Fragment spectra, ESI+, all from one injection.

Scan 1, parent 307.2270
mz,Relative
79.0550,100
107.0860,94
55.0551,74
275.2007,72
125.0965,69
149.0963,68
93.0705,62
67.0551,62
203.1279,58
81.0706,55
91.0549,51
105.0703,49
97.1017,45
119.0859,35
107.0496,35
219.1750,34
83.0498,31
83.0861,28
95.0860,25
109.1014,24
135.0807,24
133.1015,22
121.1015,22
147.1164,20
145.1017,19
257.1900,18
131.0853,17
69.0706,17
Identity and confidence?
Tentatively the lipid FA 18:4;O methyl ester (C19H30O3, [M+H]+). (p = 0.51). Collision energy 27.5.
Assigned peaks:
  275.2007 = C18H27O2+ (CH4O lost)
  257.1900 = C18H25O+ (CH6O2 lost)
  219.1750 = C15H23O+ (C4H8O2 lost)
  149.0963 = C10H13O+
  147.1164 = C11H15+
  145.1017 = C11H13+
  135.0807 = C9H11O+
  133.1015 = C10H13+
  131.0853 = C10H11+
  125.0965 = C8H13O+
  121.1015 = C9H13+
  119.0859 = C9H11+
  109.1014 = C8H13+
  107.0860 = C8H11+
  107.0496 = C7H7O+
  105.0703 = C8H9+
  97.1017 = C7H13+
  95.0860 = C7H11+
  93.0705 = C7H9+
  91.0549 = C7H7+
  83.0861 = C6H11+
  83.0498 = C5H7O+
  81.0706 = C6H9+
  79.0550 = C6H7+
  69.0706 = C5H9+
  67.0551 = C5H7+
  55.0551 = C4H7+

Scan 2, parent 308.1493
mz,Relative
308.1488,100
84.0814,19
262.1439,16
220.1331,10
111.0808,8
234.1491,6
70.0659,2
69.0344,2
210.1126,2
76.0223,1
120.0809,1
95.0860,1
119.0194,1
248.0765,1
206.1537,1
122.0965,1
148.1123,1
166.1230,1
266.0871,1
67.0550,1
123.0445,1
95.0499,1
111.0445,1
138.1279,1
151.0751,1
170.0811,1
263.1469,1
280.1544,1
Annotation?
C16H22NO5+; most likely C16H21NO5 as [M+H]+. No structure assigned. (p = 0.84). Collision energy 27.5.
Assigned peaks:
  308.1488 = precursor
  262.1439 = C15H20NO3+ (CH2O2 lost)
  234.1491 = C14H20NO2+ (C2H2O3 lost)
  220.1331 = C13H18NO2+ (C3H4O3 lost)
  210.1126 = C11H16NO3+ (C5H6O2 lost)
  206.1537 = C13H20NO+
  166.1230 = C10H16NO+
  148.1123 = C10H14N+
  123.0445 = C7H7O2+
  122.0965 = C8H12N+
  120.0809 = C8H10N+
  111.0808 = C7H11O+
  95.0860 = C7H11+
  84.0814 = C5H10N+
  70.0659 = C4H8N+
  69.0344 = C4H5O+
  67.0550 = C5H7+

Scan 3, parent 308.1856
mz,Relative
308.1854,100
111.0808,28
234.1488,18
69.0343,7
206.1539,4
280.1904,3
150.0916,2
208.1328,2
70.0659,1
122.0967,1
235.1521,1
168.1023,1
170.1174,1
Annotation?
C17H26NO4+; most likely C17H25NO4 as [M+H]+. No structure assigned. (p = 0.86). Collision energy 27.5.
Assigned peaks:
  308.1854 = precursor
  280.1904 = C16H26NO3+ (CO lost)
  234.1488 = C14H20NO2+ (C3H6O2 lost)
  208.1328 = C12H18NO2+
  206.1539 = C13H20NO+
  150.0916 = C9H12NO+
  122.0967 = C8H12N+
  111.0808 = C7H11O+
  70.0659 = C4H8N+
  69.0343 = C4H5O+

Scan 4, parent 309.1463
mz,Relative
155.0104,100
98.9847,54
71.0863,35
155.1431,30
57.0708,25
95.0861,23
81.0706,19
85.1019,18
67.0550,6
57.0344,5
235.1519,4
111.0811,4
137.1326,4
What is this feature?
Ion formula probably C13H26O6P+. (p = 0.63). Collision energy 27.5.
Assigned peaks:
  155.1431 = C10H19O+
  155.0104 = C3H8O5P+
  98.9847 = H4O4P+
  95.0861 = C7H11+
  85.1019 = C6H13+
  81.0706 = C6H9+
  71.0863 = C5H11+
  67.0550 = C5H7+
  57.0708 = C4H9+
  57.0344 = C3H5O+

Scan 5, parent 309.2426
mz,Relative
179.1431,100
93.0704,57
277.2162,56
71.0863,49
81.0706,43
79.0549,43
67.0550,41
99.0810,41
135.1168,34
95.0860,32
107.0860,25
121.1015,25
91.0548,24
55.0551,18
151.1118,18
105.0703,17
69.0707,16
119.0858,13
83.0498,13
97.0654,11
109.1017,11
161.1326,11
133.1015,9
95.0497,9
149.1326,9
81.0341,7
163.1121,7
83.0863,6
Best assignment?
Tentatively the lipid FA 18:3;O methyl ester (C19H32O3, [M+H]+). (p = 0.65). Collision energy 27.5.
Assigned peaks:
  277.2162 = C18H29O2+ (CH4O lost)
  179.1431 = C12H19O+
  163.1121 = C11H15O+
  161.1326 = C12H17+
  151.1118 = C10H15O+
  149.1326 = C11H17+
  135.1168 = C10H15+
  133.1015 = C10H13+
  121.1015 = C9H13+
  119.0858 = C9H11+
  109.1017 = C8H13+
  107.0860 = C8H11+
  105.0703 = C8H9+
  99.0810 = C6H11O+
  97.0654 = C6H9O+
  95.0860 = C7H11+
  95.0497 = C6H7O+
  93.0704 = C7H9+
  91.0548 = C7H7+
  83.0863 = C6H11+
  83.0498 = C5H7O+
  81.0706 = C6H9+
  81.0341 = C5H5O+
  79.0549 = C6H7+
  71.0863 = C5H11+
  69.0707 = C5H9+
  67.0550 = C5H7+
  55.0551 = C4H7+

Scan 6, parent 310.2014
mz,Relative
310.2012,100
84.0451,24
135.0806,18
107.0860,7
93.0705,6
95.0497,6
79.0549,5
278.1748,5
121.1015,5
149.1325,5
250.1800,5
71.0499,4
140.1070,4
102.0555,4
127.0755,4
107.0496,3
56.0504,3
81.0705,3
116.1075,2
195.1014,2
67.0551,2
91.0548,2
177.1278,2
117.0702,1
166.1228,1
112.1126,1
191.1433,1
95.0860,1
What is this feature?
C17H28NO4+; most likely C17H27NO4 as [M+H]+. No structure assigned. (p = 0.79). Collision energy 27.5.
Assigned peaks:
  310.2012 = precursor
  278.1748 = C16H24NO3+ (CH4O lost)
  250.1800 = C15H24NO2+ (C2H4O2 lost)
  195.1014 = C11H15O3+
  191.1433 = C13H19O+
  177.1278 = C12H17O+
  166.1228 = C10H16NO+
  149.1325 = C11H17+
  140.1070 = C8H14NO+
  135.0806 = C9H11O+
  127.0755 = C7H11O2+
  121.1015 = C9H13+
  117.0702 = C9H9+
  116.1075 = C6H14NO+
  112.1126 = C7H14N+
  107.0860 = C8H11+
  107.0496 = C7H7O+
  102.0555 = C4H8NO2+
  95.0860 = C7H11+
  95.0497 = C6H7O+
  93.0705 = C7H9+
  91.0548 = C7H7+
  84.0451 = C4H6NO+
  81.0705 = C6H9+
  79.0549 = C6H7+
  71.0499 = C4H7O+
  67.0551 = C5H7+
  56.0504 = C3H6N+

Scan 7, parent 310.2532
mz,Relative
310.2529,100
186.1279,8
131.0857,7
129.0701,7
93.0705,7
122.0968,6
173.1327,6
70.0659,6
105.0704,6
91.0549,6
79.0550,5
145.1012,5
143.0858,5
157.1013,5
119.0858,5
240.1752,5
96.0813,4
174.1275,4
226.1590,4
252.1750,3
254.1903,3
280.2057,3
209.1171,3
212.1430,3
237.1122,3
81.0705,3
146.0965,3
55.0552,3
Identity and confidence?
Ion formula probably C22H32N+. (p = 0.77). Collision energy 27.5.
Assigned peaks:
  310.2529 = precursor
  280.2057 = C20H26N+ (C2H6 lost)
  254.1903 = C18H24N+ (C4H8 lost)
  252.1750 = C18H22N+ (C4H10 lost)
  240.1752 = C17H22N+ (C5H10 lost)
  226.1590 = C16H20N+ (C6H12 lost)
  212.1430 = C15H18N+ (C7H14 lost)
  186.1279 = C13H16N+
  174.1275 = C12H16N+
  173.1327 = C13H17+
  157.1013 = C12H13+
  146.0965 = C10H12N+
  145.1012 = C11H13+
  143.0858 = C11H11+
  131.0857 = C10H11+
  129.0701 = C10H9+
  122.0968 = C8H12N+
  119.0858 = C9H11+
  105.0704 = C8H9+
  96.0813 = C6H10N+
  93.0705 = C7H9+
  91.0549 = C7H7+
  81.0705 = C6H9+
  79.0550 = C6H7+
  70.0659 = C4H8N+
  55.0552 = C4H7+

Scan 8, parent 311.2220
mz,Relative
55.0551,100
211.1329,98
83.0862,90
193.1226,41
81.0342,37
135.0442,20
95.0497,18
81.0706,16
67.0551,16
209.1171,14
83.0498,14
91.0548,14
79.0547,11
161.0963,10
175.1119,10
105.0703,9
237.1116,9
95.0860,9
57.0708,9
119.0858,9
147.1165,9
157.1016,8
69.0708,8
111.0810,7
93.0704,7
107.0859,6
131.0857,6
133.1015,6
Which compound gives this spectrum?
Fragments with one fitting formula: 147.1165 C11H15+, 133.1015 C10H13+, 119.0858 C9H11+, 111.0810 C7H11O+, 107.0859 C8H11+, 105.0703 C8H9+, 95.0860 C7H11+, 95.0497 C6H7O+, 93.0704 C7H9+, 91.0548 C7H7+, 79.0547 C6H7+. Collision energy 27.5.

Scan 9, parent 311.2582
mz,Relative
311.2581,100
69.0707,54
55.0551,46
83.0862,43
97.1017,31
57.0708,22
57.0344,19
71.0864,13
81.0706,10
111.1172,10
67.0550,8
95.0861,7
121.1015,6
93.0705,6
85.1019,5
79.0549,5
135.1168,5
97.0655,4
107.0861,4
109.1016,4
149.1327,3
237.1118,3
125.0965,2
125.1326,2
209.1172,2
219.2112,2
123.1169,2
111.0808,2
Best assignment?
Tentatively the lipid MG 16:1 (C19H36O4, [M+H-H2O]+). (p = 0.52). Collision energy 27.5.
Assigned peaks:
  311.2581 = precursor
  149.1327 = C11H17+
  135.1168 = C10H15+
  125.1326 = C9H17+
  125.0965 = C8H13O+
  121.1015 = C9H13+
  111.1172 = C8H15+
  109.1016 = C8H13+
  107.0861 = C8H11+
  97.1017 = C7H13+
  97.0655 = C6H9O+
  95.0861 = C7H11+
  93.0705 = C7H9+
  85.1019 = C6H13+
  83.0862 = C6H11+
  81.0706 = C6H9+
  79.0549 = C6H7+
  71.0864 = C5H11+
  69.0707 = C5H9+
  67.0550 = C5H7+
  57.0708 = C4H9+
  57.0344 = C3H5O+
  55.0551 = C4H7+

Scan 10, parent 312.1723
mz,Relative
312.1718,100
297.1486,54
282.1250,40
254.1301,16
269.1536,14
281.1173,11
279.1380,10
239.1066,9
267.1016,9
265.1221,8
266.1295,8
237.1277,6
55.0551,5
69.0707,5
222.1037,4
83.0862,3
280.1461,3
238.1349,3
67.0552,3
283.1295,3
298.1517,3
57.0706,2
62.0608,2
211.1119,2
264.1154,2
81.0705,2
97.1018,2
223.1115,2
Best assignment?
Precursor loses C2H6O to 266.1295. Formula candidates: C17H27ClNO2+ (score 0.09, explains 73%). Collision energy 27.5.

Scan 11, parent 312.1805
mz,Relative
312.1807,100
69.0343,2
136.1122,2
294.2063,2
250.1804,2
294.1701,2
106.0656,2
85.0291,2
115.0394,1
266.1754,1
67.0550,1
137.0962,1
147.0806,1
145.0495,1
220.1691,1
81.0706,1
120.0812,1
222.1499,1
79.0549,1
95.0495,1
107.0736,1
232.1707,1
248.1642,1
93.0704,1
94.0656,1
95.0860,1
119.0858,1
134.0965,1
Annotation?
C16H26NO5+; most likely C16H25NO5 as [M+H]+. No structure assigned. (p = 0.72). Collision energy 27.5.
Assigned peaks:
  312.1807 = precursor
  294.1701 = C16H24NO4+ (H2O lost)
  266.1754 = C15H24NO3+ (CH2O2 lost)
  250.1804 = C15H24NO2+ (CH2O3 lost)
  248.1642 = C15H22NO2+ (CH2O2 + H2O lost)
  232.1707 = C15H22NO+ (CH4O4 lost)
  222.1499 = C13H20NO2+ (C3H6O3 lost)
  220.1691 = C14H22NO+ (C2H4O4 lost)
  147.0806 = C10H11O+
  145.0495 = C6H9O4+
  137.0962 = C9H13O+
  136.1122 = C9H14N+
  134.0965 = C9H12N+
  120.0812 = C8H10N+
  119.0858 = C9H11+
  115.0394 = C5H7O3+
  107.0736 = C7H9N+•
  106.0656 = C7H8N+
  95.0860 = C7H11+
  95.0495 = C6H7O+
  94.0656 = C6H8N+
  93.0704 = C7H9+
  85.0291 = C4H5O2+
  81.0706 = C6H9+
  79.0549 = C6H7+
  69.0343 = C4H5O+
  67.0550 = C5H7+

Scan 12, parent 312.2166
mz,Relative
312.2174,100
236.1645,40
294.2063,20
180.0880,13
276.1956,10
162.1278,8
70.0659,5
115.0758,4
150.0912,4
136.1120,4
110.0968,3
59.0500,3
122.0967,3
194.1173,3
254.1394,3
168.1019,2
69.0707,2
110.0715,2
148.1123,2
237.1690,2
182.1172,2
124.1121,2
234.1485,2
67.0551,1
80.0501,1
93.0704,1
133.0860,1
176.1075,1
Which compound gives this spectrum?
C17H30NO4+; most likely C17H29NO4 as [M+H]+. No structure assigned. (p = 0.86). Collision energy 27.5.
Assigned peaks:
  312.2174 = precursor
  294.2063 = C17H28NO3+ (H2O lost)
  276.1956 = C17H26NO2+ (2 H2O lost)
  254.1394 = C13H20NO4+ (C4H10 lost)
  236.1645 = C14H22NO2+ (C3H8O2 lost)
  234.1485 = C14H20NO2+ (C3H10O2 lost)
  194.1173 = C11H16NO2+
  182.1172 = C10H16NO2+
  168.1019 = C9H14NO2+
  162.1278 = C11H16N+
  150.0912 = C9H12NO+
  148.1123 = C10H14N+
  136.1120 = C9H14N+
  124.1121 = C8H14N+
  122.0967 = C8H12N+
  115.0758 = C6H11O2+
  110.0968 = C7H12N+
  70.0659 = C4H8N+
  69.0707 = C5H9+
  59.0500 = C3H7O+

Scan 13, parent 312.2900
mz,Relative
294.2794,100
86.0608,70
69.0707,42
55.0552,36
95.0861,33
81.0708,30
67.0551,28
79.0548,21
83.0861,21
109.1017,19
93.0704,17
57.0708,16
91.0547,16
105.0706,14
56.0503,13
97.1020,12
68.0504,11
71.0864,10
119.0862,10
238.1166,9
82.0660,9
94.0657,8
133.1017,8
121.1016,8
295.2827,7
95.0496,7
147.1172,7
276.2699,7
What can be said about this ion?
Tentatively the lipid SPB 19:2;O2 (C19H37NO2, [M+H]+). (p = 0.87). Collision energy 27.5.
Assigned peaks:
  294.2794 = C19H36NO+ (H2O lost)
  147.1172 = C11H15+
  133.1017 = C10H13+
  121.1016 = C9H13+
  119.0862 = C9H11+
  109.1017 = C8H13+
  105.0706 = C8H9+
  97.1020 = C7H13+
  95.0861 = C7H11+
  95.0496 = C6H7O+
  94.0657 = C6H8N+
  93.0704 = C7H9+
  91.0547 = C7H7+
  86.0608 = C4H8NO+
  83.0861 = C6H11+
  82.0660 = C5H8N+
  81.0708 = C6H9+
  79.0548 = C6H7+
  71.0864 = C5H11+
  69.0707 = C5H9+
  68.0504 = C4H6N+
  67.0551 = C5H7+
  57.0708 = C4H9+
  56.0503 = C3H6N+
  55.0552 = C4H7+

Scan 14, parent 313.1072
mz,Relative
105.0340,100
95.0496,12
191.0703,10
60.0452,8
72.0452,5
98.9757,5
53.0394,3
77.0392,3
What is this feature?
C18H17O5+; most likely C18H16O5 as [M+H]+. No structure assigned. (p = 0.75). Collision energy 27.5.
Assigned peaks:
  191.0703 = C11H11O3+
  105.0340 = C7H5O+
  95.0496 = C6H7O+

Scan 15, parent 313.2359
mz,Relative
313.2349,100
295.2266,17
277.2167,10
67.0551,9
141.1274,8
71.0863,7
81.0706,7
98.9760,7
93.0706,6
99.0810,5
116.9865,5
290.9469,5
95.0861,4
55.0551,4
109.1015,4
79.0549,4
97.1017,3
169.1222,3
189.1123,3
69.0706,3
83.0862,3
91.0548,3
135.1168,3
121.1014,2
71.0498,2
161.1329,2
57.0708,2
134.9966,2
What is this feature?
Precursor loses H2O to 295.2266. Fragments with one fitting formula: 169.1222 C10H17O2+, 141.1274 C9H17O+, 135.1168 C10H15+, 121.1014 C9H13+, 109.1015 C8H13+, 99.0810 C6H11O+, 97.1017 C7H13+, 95.0861 C7H11+, 91.0548 C7H7+. Collision energy 27.5.

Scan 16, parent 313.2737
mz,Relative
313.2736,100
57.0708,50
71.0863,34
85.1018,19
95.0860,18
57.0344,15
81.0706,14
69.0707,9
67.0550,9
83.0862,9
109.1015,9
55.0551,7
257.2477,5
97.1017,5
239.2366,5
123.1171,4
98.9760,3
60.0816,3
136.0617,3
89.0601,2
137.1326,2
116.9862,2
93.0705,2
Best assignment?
Probably MG 16:0, C19H38O4, as [M+H-H2O]+. (p = 0.84). Collision energy 27.5.
Assigned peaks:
  313.2736 = precursor
  257.2477 = C16H33O2+ (C3H4O lost)
  239.2366 = C16H31O+ (C3H6O2 lost)
  137.1326 = C10H17+
  123.1171 = C9H15+
  109.1015 = C8H13+
  97.1017 = C7H13+
  95.0860 = C7H11+
  85.1018 = C6H13+
  83.0862 = C6H11+
  81.0706 = C6H9+
  71.0863 = C5H11+
  69.0707 = C5H9+
  67.0550 = C5H7+
  57.0708 = C4H9+
  57.0344 = C3H5O+
  55.0551 = C4H7+

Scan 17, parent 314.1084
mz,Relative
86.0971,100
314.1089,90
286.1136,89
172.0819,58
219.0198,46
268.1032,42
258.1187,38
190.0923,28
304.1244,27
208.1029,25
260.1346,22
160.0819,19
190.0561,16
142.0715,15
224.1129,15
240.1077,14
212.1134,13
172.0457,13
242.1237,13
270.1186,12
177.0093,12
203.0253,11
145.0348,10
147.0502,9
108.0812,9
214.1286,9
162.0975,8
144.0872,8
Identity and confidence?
Precursor loses CO to 286.1136, CO2 to 270.1186, CH2O2 to 268.1032, C2H2O3 to 240.1077. Fragments with one fitting formula: 108.0812 C7H10N+, 86.0971 C5H12N+. Collision energy 27.5.

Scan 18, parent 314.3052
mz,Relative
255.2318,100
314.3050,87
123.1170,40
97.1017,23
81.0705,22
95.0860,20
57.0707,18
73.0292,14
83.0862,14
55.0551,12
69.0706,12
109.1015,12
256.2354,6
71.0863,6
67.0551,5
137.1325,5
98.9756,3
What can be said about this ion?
Ion formula probably C19H40NO2+. The call may need more than this one scan. (p = 0.80). Collision energy 27.5.
Assigned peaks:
  314.3050 = precursor
  255.2318 = C16H31O2+ (C3H9N lost)
  137.1325 = C10H17+
  123.1170 = C9H15+
  109.1015 = C8H13+
  97.1017 = C7H13+
  95.0860 = C7H11+
  83.0862 = C6H11+
  81.0705 = C6H9+
  73.0292 = C3H5O2+
  71.0863 = C5H11+
  69.0706 = C5H9+
  67.0551 = C5H7+
  57.0707 = C4H9+
  55.0551 = C4H7+

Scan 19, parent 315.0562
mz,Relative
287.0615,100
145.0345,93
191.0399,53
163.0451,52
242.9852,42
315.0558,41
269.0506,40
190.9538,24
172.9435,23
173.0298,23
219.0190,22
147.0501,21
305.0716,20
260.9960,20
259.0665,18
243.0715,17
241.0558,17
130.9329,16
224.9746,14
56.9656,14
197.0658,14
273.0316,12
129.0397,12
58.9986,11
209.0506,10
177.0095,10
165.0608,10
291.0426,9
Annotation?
Precursor loses CO to 287.0615, CH2O2 to 269.0506, C2H2O3 to 241.0558. Collision energy 27.5.

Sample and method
Organism listed for the study: Stemona japonica
MS platform: Q Exactive
Project: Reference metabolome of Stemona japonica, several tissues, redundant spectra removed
